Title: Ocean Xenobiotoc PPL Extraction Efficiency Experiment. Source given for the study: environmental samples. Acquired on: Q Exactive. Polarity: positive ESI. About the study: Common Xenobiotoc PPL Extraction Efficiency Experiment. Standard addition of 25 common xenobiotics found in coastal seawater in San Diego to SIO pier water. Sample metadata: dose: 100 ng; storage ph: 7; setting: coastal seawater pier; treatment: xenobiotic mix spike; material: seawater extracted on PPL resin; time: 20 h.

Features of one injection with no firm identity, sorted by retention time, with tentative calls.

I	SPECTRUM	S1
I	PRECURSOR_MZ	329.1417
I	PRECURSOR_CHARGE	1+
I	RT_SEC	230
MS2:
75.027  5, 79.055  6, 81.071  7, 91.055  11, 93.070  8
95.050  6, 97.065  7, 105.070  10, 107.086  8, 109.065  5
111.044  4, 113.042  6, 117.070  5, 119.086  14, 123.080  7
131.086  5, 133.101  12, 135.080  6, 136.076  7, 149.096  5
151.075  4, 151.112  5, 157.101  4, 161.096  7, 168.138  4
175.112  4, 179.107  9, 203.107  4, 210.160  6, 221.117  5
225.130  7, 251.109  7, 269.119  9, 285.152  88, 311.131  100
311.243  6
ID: Tentative formulas, best first: C16H25O5S+ 0.48. Losses from the precursor: H2O to 311.131, CO2 to 285.152. Small ions: 136.076 C8H10NO+, 135.080 C9H11O+, 131.086 C10H11+, 123.080 C8H11O+, 119.086 C9H11+, 109.065 C7H9O+, 107.086 C8H11+, 105.070 C8H9+, 97.065 C6H9O+, 95.050 C6H7O+, 93.070 C7H9+, 91.055 C7H7+.

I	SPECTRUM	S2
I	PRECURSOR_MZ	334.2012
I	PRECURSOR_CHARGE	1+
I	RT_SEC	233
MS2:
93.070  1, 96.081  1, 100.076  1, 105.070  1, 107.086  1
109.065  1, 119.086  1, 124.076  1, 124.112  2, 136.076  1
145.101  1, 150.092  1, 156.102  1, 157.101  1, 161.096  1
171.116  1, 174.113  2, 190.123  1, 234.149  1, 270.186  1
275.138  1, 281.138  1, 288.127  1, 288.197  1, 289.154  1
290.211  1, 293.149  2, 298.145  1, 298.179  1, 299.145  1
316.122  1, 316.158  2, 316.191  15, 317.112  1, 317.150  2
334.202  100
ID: Ion C19H28NO4+, likely [M+H]+ of C19H27NO4; structure open.
Possible structures for C19H27NO4 [M+H]+ (probability): Drotebanol, COc1ccc2c(c1OC)C13CCN(C)C(C2)C1(O)CCC(O)C3, p=14% | C=C1CC(O)C2C(OC(=O)C2N2CCCCC2)C2C(C)C(=O)CC12, p=6% | CC1CN2C(=O)C3CCCC4(O)C(O)CCC45C(=O)C1CC2C35C, p=4% | other, p=76%
Fragment ions: 93.070 C7H9+ | 96.081 C6H10N+ | 100.076 C5H10NO+ | 105.070 C8H9+ | 107.086 C8H11+ | 109.065 C7H9O+ | 119.086 C9H11+ | 124.076 C7H10NO+ | 124.112 C8H14N+ | 145.101 C11H13+ | 156.102 C8H14NO2+ | 171.116 C13H15+ | 174.113 C8H16NO3+ | 190.123 C12H16NO+ | 234.149 C14H20NO2+ | 288.197 C18H26NO2+ | 316.191 C19H26NO3+ | 334.202 precursor

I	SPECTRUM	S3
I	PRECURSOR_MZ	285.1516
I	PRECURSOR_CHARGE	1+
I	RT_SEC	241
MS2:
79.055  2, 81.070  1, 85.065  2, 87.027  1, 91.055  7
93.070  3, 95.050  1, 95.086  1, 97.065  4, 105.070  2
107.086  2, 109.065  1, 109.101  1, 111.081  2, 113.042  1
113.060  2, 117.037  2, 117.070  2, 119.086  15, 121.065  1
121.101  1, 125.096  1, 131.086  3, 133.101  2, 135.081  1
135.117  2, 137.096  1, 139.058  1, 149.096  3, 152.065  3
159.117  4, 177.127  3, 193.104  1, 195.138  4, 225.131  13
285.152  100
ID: Tentative composition C15H25O3S+.
Fragment ions: 79.055 C6H7+ | 81.070 C6H9+ | 85.065 C5H9O+ | 87.027 C4H7S+ | 91.055 C7H7+ | 93.070 C7H9+ | 95.050 C6H7O+ | 95.086 C7H11+ | 97.065 C6H9O+ | 105.070 C8H9+ | 107.086 C8H11+ | 109.065 C7H9O+ | 109.101 C8H13+ | 111.081 C7H11O+ | 113.042 C6H9S+ | 113.060 C6H9O2+ | 117.037 C5H9OS+ | 117.070 C9H9+ | 119.086 C9H11+ | 121.065 C8H9O+ | 125.096 C8H13O+ | 131.086 C10H11+ | 135.081 C9H11O+ | 135.117 C10H15+ | 137.096 C9H13O+ | 139.058 C8H11S+ | 149.096 C10H13O+ | 152.065 C9H12S+• | 159.117 C12H15+ | 177.127 C12H17O+ | 193.104 C12H17S+ | 195.138 C12H19O2+ | 225.131 C13H21OS+ | 285.152 precursor

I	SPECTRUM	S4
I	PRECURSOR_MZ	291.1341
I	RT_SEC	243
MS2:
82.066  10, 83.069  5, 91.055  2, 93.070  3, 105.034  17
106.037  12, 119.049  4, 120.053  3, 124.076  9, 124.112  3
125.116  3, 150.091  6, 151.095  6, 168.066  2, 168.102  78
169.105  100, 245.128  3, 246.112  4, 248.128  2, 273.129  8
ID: Small ions: 150.091 C9H12NO+, 124.076 C7H10NO+, 82.066 C5H8N+.

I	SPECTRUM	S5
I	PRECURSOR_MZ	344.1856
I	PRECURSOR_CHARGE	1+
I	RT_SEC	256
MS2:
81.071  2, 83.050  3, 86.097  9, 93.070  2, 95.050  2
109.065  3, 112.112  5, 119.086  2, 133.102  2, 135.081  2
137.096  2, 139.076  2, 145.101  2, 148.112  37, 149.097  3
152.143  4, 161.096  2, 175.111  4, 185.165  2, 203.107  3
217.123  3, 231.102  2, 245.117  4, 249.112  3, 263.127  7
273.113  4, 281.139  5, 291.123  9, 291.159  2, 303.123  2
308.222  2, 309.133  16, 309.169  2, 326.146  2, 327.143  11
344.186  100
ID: Tentative composition C20H26NO4+. This scan alone may not settle the call.
Fragment ions: 81.071 C6H9+ | 83.050 C5H7O+ | 86.097 C5H12N+ | 93.070 C7H9+ | 95.050 C6H7O+ | 109.065 C7H9O+ | 112.112 C7H14N+ | 119.086 C9H11+ | 135.081 C9H11O+ | 137.096 C9H13O+ | 139.076 C8H11O2+ | 145.101 C11H13+ | 148.112 C10H14N+ | 149.097 C10H13O+ | 152.143 C10H18N+ | 161.096 C11H13O+ | 175.111 C12H15O+ | 203.107 C13H15O2+ | 217.123 C14H17O2+ | 231.102 C14H15O3+ | 245.117 C15H17O3+ | 249.112 C14H17O4+ | 263.127 C15H19O4+ | 273.113 C16H17O4+ | 291.159 C17H23O4+ | 344.186 precursor

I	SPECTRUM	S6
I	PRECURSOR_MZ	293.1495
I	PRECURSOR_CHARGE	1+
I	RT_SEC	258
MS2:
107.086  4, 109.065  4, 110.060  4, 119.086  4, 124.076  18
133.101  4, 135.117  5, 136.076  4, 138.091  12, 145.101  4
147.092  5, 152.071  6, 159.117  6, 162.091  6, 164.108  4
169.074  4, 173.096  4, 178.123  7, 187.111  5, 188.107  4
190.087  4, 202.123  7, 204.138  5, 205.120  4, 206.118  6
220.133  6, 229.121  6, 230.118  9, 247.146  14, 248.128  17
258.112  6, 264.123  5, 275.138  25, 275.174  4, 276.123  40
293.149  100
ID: Ion C15H21N2O4+, likely [M+H]+ of C15H20N2O4; structure open.
Possible structures for C15H20N2O4 [M+H]+ (probability): Bripiodionen, CC(C)C1OC(=C2C(=O)C(CC(N)=O)N=C2O)C=CC1C, p=17% | Epiderstatin, CC1CC(C)C(O)=NC1=CC(=O)CC1CC(=O)N=C(O)C1, p=9% | other, p=74%
Fragment ions: 107.086 C8H11+ | 109.065 C7H9O+ | 110.060 C6H8NO+ | 119.086 C9H11+ | 124.076 C7H10NO+ | 135.117 C10H15+ | 136.076 C8H10NO+ | 138.091 C8H12NO+ | 145.101 C11H13+ | 147.092 C9H11N2+ | 152.071 C8H10NO2+ | 159.117 C12H15+ | 162.091 C10H12NO+ | 164.108 C10H14NO+ | 173.096 C12H13O+ | 178.123 C11H16NO+ | 187.111 C13H15O+ | 188.107 C12H14NO+ | 190.087 C11H12NO2+ | 202.123 C13H16NO+ | 204.138 C13H18NO+ | 206.118 C12H16NO2+ | 220.133 C13H18NO2+ | 230.118 C14H16NO2+ | 248.128 C14H18NO3+ | 258.112 C15H16NO3+ | 264.123 C14H18NO4+ | 276.123 C15H18NO4+ | 293.149 precursor

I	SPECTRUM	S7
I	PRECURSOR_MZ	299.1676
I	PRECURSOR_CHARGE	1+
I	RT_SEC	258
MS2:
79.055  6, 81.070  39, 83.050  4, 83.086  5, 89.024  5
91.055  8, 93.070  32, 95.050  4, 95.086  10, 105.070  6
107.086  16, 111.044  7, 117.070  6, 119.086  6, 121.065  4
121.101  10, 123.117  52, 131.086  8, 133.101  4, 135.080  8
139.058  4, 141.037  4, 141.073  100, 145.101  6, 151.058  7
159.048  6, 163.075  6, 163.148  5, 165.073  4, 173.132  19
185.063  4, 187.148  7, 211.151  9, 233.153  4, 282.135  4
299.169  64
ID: Tentative composition C16H27O3S+. This scan alone may not settle the call.
Fragment ions: 79.055 C6H7+ | 81.070 C6H9+ | 83.086 C6H11+ | 89.024 C3H5O3+ | 91.055 C7H7+ | 93.070 C7H9+ | 95.050 C6H7O+ | 95.086 C7H11+ | 105.070 C8H9+ | 107.086 C8H11+ | 111.044 C6H7O2+ | 117.070 C9H9+ | 119.086 C9H11+ | 121.065 C8H9O+ | 123.117 C9H15+ | 131.086 C10H11+ | 135.080 C9H11O+ | 139.058 C8H11S+ | 141.073 C8H13S+ | 145.101 C11H13+ | 151.058 C9H11S+ | 159.048 C7H11O2S+ | 163.075 C10H11O2+ | 163.148 C12H19+ | 173.132 C13H17+ | 185.063 C9H13O2S+ | 187.148 C14H19+ | 211.151 C13H23S+ | 299.169 precursor

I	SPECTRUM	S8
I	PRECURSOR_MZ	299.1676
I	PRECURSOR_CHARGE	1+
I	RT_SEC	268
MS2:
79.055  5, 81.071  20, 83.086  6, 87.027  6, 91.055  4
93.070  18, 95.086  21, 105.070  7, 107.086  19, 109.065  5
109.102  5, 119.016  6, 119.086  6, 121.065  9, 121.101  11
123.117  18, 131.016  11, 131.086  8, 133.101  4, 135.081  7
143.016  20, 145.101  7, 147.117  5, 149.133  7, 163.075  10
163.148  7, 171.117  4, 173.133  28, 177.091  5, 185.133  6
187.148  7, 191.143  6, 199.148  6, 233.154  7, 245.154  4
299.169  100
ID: Tentative composition C16H27O3S+.
Fragment ions: 79.055 C6H7+ | 81.071 C6H9+ | 83.086 C6H11+ | 87.027 C4H7S+ | 91.055 C7H7+ | 93.070 C7H9+ | 95.086 C7H11+ | 105.070 C8H9+ | 107.086 C8H11+ | 109.065 C7H9O+ | 109.102 C8H13+ | 119.016 C4H7O2S+ | 119.086 C9H11+ | 121.065 C8H9O+ | 123.117 C9H15+ | 131.016 C5H7O2S+ | 131.086 C10H11+ | 135.081 C9H11O+ | 143.016 C6H7O2S+ | 145.101 C11H13+ | 147.117 C11H15+ | 149.133 C11H17+ | 163.075 C10H11O2+ | 163.148 C12H19+ | 171.117 C13H15+ | 173.133 C13H17+ | 177.091 C11H13O2+ | 185.133 C14H17+ | 187.148 C14H19+ | 191.143 C13H19O+ | 199.148 C15H19+ | 233.154 C15H21O2+ | 245.154 C16H21O2+ | 299.169 precursor
